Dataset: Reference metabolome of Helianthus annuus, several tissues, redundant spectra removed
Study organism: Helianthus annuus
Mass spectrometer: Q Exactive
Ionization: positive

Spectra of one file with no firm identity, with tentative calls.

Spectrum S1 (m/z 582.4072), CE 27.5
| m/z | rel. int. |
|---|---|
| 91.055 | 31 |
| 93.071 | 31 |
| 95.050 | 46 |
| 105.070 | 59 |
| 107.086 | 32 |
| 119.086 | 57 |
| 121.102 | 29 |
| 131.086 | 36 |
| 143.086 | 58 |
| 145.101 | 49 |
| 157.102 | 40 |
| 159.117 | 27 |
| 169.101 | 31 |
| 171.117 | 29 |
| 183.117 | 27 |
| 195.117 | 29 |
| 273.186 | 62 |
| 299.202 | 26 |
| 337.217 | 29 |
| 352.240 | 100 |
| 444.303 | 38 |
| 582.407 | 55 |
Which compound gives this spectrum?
Small ions: 171.117 C13H15+, 169.101 C13H13+, 159.117 C12H15+, 157.102 C12H13+, 145.101 C11H13+, 143.086 C11H11+, 131.086 C10H11+, 121.102 C9H13+, 119.086 C9H11+, 107.086 C8H11+, 105.070 C8H9+, 95.050 C6H7O+, 93.071 C7H9+, 91.055 C7H7+. Candidate ion formulas, none certain: C36H57NO3P+, score 0.09.

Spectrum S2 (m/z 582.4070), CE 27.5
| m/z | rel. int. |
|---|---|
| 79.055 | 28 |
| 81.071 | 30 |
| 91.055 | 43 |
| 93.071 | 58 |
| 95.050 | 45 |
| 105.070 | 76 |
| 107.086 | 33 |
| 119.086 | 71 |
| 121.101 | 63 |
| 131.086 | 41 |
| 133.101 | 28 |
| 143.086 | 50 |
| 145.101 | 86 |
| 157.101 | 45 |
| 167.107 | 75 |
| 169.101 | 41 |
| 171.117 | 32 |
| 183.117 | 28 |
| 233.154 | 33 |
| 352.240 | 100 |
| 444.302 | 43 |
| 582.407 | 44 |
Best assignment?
Small ions: 171.117 C13H15+, 169.101 C13H13+, 157.101 C12H13+, 145.101 C11H13+, 143.086 C11H11+, 133.101 C10H13+, 131.086 C10H11+, 121.101 C9H13+, 119.086 C9H11+, 107.086 C8H11+, 105.070 C8H9+, 95.050 C6H7O+, 93.071 C7H9+, 91.055 C7H7+, 81.071 C6H9+.

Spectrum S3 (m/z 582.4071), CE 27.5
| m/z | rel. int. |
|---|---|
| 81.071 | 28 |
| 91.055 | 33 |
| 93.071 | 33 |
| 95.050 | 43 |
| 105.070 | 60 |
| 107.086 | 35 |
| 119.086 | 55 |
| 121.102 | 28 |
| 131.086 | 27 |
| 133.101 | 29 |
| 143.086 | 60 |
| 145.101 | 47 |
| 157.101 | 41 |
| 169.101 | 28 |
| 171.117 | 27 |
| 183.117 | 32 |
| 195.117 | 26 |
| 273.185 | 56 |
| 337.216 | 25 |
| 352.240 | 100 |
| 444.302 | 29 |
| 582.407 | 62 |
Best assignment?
Small ions: 157.101 C12H13+, 145.101 C11H13+, 143.086 C11H11+, 133.101 C10H13+, 131.086 C10H11+, 121.102 C9H13+, 119.086 C9H11+, 107.086 C8H11+, 105.070 C8H9+, 95.050 C6H7O+, 93.071 C7H9+, 91.055 C7H7+, 81.071 C6H9+.

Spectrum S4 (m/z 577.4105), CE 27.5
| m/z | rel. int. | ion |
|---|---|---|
| 55.055 | 37 | C4H7+ |
| 67.055 | 88 | C5H7+ |
| 69.071 | 30 | C5H9+ |
| 79.055 | 67 | C6H7+ |
| 81.071 | 100 | C6H9+ |
| 83.086 | 21 | C6H11+ |
| 91.055 | 67 | C7H7+ |
| 93.071 | 75 | C7H9+ |
| 95.086 | 65 | C7H11+ |
| 105.070 | 63 | C8H9+ |
| 107.086 | 44 | C8H11+ |
| 109.102 | 30 | C8H13+ |
| 117.070 | 21 | C9H9+ |
| 119.086 | 46 | C9H11+ |
| 121.102 | 30 | C9H13+ |
| 131.086 | 39 | C10H11+ |
| 133.102 | 27 | C10H13+ |
| 145.102 | 26 | C11H13+ |
| 147.117 | 30 | C11H15+ |
| 159.117 | 23 | C12H15+ |
| 527.374 | 70 | C33H51O5+ (loss of CH6O2) |
| 545.384 | 51 | C33H53O6+ (loss of CH4O) |
What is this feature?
Ion C34H57O7+, likely [M+H]+ of C34H56O7; structure open. Confidence 0.76.

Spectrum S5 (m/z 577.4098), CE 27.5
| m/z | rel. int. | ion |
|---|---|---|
| 55.055 | 11 | C4H7+ |
| 57.071 | 12 | C4H9+ |
| 67.055 | 17 | C5H7+ |
| 69.071 | 21 | C5H9+ |
| 71.086 | 6 | C5H11+ |
| 79.055 | 17 | C6H7+ |
| 81.071 | 14 | C6H9+ |
| 83.086 | 8 | C6H11+ |
| 95.086 | 12 | C7H11+ |
| 97.065 | 100 | C6H9O+ |
| 121.065 | 7 | C8H9O+ |
| 121.102 | 9 | C9H13+ |
| 149.060 | 15 | C9H9O2+ |
| 153.055 | 21 | C8H9O3+ |
| 177.091 | 10 | C11H13O2+ |
| 179.071 | 19 | C10H11O3+ |
| 180.078 | 17 | C10H12O3+• |
| 181.086 | 29 | C10H13O3+ |
| 191.070 | 12 | C11H11O3+ |
| 233.117 | 46 | C14H17O3+ |
| 277.144 | 31 | C16H21O4+ |
| 295.154 | 21 |  |
What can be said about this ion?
Best ion formula, uncertain: C34H57O7+. Confidence 0.85.

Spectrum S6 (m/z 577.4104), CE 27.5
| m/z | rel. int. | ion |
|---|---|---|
| 55.055 | 42 | C4H7+ |
| 67.055 | 87 | C5H7+ |
| 69.071 | 26 | C5H9+ |
| 79.055 | 68 | C6H7+ |
| 81.071 | 100 | C6H9+ |
| 91.055 | 65 | C7H7+ |
| 93.071 | 71 | C7H9+ |
| 95.086 | 67 | C7H11+ |
| 105.071 | 53 | C8H9+ |
| 107.086 | 37 | C8H11+ |
| 109.102 | 28 | C8H13+ |
| 117.070 | 21 | C9H9+ |
| 119.086 | 48 | C9H11+ |
| 121.102 | 33 | C9H13+ |
| 131.086 | 34 | C10H11+ |
| 133.102 | 26 | C10H13+ |
| 145.101 | 34 | C11H13+ |
| 147.117 | 32 | C11H15+ |
| 159.117 | 26 | C12H15+ |
| 267.159 | 27 |  |
| 527.373 | 66 | C33H51O5+ (loss of CH6O2) |
| 545.384 | 53 | C33H53O6+ (loss of CH4O) |
Which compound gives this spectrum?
Ion C34H57O7+, likely [M+H]+ of C34H56O7; structure open. Confidence 0.76.

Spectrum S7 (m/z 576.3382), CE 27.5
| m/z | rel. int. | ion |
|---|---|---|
| 69.034 | 3 |  |
| 71.086 | 4 | C5H11+ |
| 85.029 | 4 |  |
| 86.061 | 4 | C4H8NO+ |
| 91.055 | 3 |  |
| 95.086 | 4 | C7H11+ |
| 97.029 | 2 |  |
| 98.097 | 2 |  |
| 116.107 | 15 | C6H14NO+ |
| 119.086 | 4 | C9H11+ |
| 137.096 | 4 | C9H13O+ |
| 154.159 | 3 |  |
| 165.091 | 2 |  |
| 166.159 | 2 |  |
| 183.102 | 2 |  |
| 196.170 | 7 | C12H22NO+ |
| 201.112 | 4 | C10H17O4+ |
| 214.180 | 100 | C12H24NO2+ |
| 316.212 | 3 |  |
| 376.233 | 20 | C18H34NO7+ |
| 414.285 | 5 | C22H40NO6+ |
| 576.339 | 6 | precursor |
What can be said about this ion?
Best ion formula, uncertain: C28H50NO11+. Confidence 0.76.

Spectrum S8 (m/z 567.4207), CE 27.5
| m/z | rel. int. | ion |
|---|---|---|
| 67.055 | 31 | C5H7+ |
| 79.055 | 26 | C6H7+ |
| 81.071 | 45 | C6H9+ |
| 91.055 | 45 | C7H7+ |
| 93.071 | 59 | C7H9+ |
| 95.086 | 42 | C7H11+ |
| 105.070 | 89 | C8H9+ |
| 107.086 | 56 | C8H11+ |
| 109.102 | 36 | C8H13+ |
| 119.086 | 100 | C9H11+ |
| 121.102 | 64 | C9H13+ |
| 131.086 | 41 | C10H11+ |
| 133.101 | 55 | C10H13+ |
| 135.117 | 34 | C10H15+ |
| 143.086 | 32 | C11H11+ |
| 145.101 | 65 | C11H13+ |
| 157.102 | 50 | C12H13+ |
| 159.117 | 45 | C12H15+ |
| 169.102 | 29 | C13H13+ |
| 171.117 | 30 | C13H15+ |
| 183.117 | 26 | C14H15+ |
| 567.421 | 41 | precursor |
Which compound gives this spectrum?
Ion C40H55O2+, likely [M+H]+ of C40H54O2; structure open. Class: Prenol lipids. Confidence 0.84.
Chance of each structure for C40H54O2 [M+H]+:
- Diatoxanthin, CC(C#CC1=C(C)CC(O)CC1(C)C)=CC=CC(C)=CC=CC=C(C)C=CC=C(C)C=CC1=C(C)CC(O)CC1(C)C: 11%
- none of these: 89%
